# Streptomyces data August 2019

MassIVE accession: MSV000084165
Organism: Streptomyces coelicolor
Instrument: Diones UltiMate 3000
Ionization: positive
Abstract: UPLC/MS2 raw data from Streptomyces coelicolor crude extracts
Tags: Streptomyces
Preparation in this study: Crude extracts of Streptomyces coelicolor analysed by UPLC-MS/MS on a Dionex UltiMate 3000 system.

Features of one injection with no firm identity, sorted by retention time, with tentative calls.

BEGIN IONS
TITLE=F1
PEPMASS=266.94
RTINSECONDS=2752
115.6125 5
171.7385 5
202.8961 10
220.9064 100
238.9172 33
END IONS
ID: Reads as inorganic or metal-containing ion. Confidence 0.80.

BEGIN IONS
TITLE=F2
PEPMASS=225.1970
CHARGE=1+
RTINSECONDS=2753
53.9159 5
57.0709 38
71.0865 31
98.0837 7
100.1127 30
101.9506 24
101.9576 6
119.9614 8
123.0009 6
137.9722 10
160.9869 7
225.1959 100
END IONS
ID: Small ions: 100.1127 C6H14N+, 71.0865 C5H11+, 57.0709 C4H9+. No confident formula. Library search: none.

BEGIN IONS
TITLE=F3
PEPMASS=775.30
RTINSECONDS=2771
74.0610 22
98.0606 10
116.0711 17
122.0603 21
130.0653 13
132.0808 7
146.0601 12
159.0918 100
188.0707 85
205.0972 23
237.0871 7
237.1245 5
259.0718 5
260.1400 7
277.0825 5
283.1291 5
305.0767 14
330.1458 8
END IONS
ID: Small ions: 116.0711 C5H10NO2+, 74.0610 C3H8NO+. No confident formula. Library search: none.

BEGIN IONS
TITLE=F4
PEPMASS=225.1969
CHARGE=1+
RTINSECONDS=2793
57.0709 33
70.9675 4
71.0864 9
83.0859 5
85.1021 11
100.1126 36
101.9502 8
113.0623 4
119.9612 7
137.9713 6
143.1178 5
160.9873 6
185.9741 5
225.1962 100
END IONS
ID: Small ions: 100.1126 C6H14N+, 85.1021 C6H13+, 83.0859 C6H11+, 71.0864 C5H11+, 57.0709 C4H9+. No confident formula. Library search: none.

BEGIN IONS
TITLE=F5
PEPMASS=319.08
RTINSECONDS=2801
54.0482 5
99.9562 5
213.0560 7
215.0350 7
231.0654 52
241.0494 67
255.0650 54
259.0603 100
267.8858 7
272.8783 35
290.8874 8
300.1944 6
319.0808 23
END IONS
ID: No confident formula. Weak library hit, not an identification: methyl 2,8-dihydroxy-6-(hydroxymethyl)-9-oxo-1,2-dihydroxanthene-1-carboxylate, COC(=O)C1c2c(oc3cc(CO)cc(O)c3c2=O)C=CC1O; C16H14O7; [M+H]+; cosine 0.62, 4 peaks.

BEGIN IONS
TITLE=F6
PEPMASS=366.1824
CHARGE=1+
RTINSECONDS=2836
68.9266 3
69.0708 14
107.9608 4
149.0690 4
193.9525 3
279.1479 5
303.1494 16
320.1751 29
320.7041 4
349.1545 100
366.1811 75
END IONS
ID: Small ions: 69.0708 C5H9+. No confident formula. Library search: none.

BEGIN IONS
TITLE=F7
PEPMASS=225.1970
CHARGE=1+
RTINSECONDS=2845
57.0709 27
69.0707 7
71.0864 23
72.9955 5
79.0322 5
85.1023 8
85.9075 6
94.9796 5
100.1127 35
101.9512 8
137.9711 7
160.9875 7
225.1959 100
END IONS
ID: Small ions: 100.1127 C6H14N+, 85.1023 C6H13+, 71.0864 C5H11+, 69.0707 C5H9+, 57.0709 C4H9+. No confident formula. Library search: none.

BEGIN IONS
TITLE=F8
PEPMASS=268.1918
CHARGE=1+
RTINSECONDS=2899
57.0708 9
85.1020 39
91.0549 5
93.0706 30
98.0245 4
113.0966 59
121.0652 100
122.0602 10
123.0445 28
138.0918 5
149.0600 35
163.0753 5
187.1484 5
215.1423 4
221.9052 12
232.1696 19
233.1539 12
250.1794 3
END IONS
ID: Small ions: 93.0706 C7H9+, 91.0549 C7H7+, 85.1020 C6H13+, 57.0708 C4H9+. No confident formula. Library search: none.

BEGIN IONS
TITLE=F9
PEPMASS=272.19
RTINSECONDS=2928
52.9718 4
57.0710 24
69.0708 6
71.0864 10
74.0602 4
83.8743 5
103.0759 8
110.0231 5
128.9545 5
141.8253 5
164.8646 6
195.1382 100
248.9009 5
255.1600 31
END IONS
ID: Small ions: 71.0864 C5H11+, 69.0708 C5H9+, 57.0710 C4H9+. No confident formula. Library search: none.

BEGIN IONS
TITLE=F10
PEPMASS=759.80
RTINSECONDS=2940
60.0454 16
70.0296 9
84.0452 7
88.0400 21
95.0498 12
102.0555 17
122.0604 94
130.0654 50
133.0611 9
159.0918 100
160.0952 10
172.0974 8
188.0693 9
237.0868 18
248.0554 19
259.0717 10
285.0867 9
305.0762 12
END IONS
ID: Small ions: 102.0555 C4H8NO2+, 88.0400 C3H6NO2+, 84.0452 C4H6NO+, 70.0296 C3H4NO+, 60.0454 C2H6NO+. No confident formula. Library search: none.

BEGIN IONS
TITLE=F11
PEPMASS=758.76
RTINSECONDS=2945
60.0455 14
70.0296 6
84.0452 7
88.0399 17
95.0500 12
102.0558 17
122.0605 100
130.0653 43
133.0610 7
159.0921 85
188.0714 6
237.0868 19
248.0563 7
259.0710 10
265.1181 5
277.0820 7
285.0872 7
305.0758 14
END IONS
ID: Small ions: 102.0558 C4H8NO2+, 88.0399 C3H6NO2+, 84.0452 C4H6NO+, 70.0296 C3H4NO+, 60.0455 C2H6NO+. No confident formula. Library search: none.

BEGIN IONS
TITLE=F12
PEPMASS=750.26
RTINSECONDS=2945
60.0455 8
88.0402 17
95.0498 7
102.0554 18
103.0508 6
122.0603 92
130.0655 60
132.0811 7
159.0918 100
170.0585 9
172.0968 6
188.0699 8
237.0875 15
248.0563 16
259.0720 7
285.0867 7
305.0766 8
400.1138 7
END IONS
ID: Small ions: 102.0554 C4H8NO2+, 88.0402 C3H6NO2+, 60.0455 C2H6NO+. No confident formula. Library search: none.

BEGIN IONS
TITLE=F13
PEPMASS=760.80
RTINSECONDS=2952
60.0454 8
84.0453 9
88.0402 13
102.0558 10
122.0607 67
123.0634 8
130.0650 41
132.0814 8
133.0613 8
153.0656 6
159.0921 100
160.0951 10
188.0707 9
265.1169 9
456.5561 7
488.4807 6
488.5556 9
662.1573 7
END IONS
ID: Small ions: 132.0814 C9H10N+, 102.0558 C4H8NO2+, 88.0402 C3H6NO2+, 84.0453 C4H6NO+, 60.0454 C2H6NO+. No confident formula. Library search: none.

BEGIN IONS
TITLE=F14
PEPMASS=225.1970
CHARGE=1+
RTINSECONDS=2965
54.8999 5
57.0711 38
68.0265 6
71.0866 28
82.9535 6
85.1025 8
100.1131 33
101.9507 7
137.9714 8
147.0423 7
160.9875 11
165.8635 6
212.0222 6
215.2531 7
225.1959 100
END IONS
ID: Small ions: 100.1131 C6H14N+, 85.1025 C6H13+, 71.0866 C5H11+, 57.0711 C4H9+. No confident formula. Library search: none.

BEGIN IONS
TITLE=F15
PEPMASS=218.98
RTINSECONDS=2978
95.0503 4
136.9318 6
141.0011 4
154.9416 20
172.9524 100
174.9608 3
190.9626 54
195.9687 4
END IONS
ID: Reads as inorganic or metal-containing ion. Confidence 0.80.

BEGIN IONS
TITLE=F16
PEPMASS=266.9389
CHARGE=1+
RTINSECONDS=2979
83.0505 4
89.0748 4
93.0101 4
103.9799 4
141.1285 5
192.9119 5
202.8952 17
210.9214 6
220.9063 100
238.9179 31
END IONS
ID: Reads as inorganic or metal-containing ion. Confidence 0.80.

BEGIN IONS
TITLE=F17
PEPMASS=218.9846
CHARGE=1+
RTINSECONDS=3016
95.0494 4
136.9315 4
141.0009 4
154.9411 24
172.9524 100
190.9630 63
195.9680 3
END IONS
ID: Reads as inorganic or metal-containing ion. Confidence 0.80.

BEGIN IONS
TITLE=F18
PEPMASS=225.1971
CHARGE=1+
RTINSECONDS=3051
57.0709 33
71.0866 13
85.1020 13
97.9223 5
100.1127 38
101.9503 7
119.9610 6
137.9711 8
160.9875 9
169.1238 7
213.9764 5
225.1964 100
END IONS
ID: Small ions: 100.1127 C6H14N+, 85.1020 C6H13+, 71.0866 C5H11+, 57.0709 C4H9+. No confident formula. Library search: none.

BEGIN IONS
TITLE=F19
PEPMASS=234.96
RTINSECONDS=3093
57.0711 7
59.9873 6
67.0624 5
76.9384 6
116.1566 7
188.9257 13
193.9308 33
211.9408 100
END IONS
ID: Reads as inorganic or metal-containing ion. Confidence 0.80.

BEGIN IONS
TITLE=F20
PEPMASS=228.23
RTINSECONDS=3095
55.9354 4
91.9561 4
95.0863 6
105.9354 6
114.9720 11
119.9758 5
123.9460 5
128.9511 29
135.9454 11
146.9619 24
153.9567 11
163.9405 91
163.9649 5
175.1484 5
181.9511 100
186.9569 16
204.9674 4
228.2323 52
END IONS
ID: Reads as inorganic or metal-containing ion. Confidence 0.80.

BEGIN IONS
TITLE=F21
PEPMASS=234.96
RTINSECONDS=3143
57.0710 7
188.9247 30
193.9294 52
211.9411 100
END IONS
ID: Reads as inorganic or metal-containing ion. Confidence 0.80.

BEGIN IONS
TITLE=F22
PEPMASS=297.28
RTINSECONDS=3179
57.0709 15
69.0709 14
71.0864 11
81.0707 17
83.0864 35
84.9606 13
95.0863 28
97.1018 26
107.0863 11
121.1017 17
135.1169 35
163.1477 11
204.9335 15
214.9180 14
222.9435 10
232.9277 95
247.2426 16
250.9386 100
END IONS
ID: Small ions: 97.1018 C7H13+, 95.0863 C7H11+, 83.0864 C6H11+, 81.0707 C6H9+, 71.0864 C5H11+, 69.0709 C5H9+, 57.0709 C4H9+. No confident formula. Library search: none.

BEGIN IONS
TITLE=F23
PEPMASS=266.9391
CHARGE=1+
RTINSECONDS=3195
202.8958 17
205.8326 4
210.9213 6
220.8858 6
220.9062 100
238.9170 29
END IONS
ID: Reads as inorganic or metal-containing ion. Confidence 0.80.

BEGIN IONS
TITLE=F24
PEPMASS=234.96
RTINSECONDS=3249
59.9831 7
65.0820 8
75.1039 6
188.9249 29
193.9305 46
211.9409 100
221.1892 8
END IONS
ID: Reads as inorganic or metal-containing ion. Confidence 0.80.

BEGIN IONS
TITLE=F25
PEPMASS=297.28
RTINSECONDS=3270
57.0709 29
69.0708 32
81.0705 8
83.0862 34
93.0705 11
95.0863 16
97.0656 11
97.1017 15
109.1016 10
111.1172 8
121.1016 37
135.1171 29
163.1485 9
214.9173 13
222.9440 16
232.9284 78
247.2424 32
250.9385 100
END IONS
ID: Small ions: 111.1172 C8H15+, 109.1016 C8H13+, 97.1017 C7H13+, 95.0863 C7H11+, 93.0705 C7H9+, 83.0862 C6H11+, 81.0705 C6H9+, 69.0708 C5H9+, 57.0709 C4H9+. No confident formula. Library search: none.
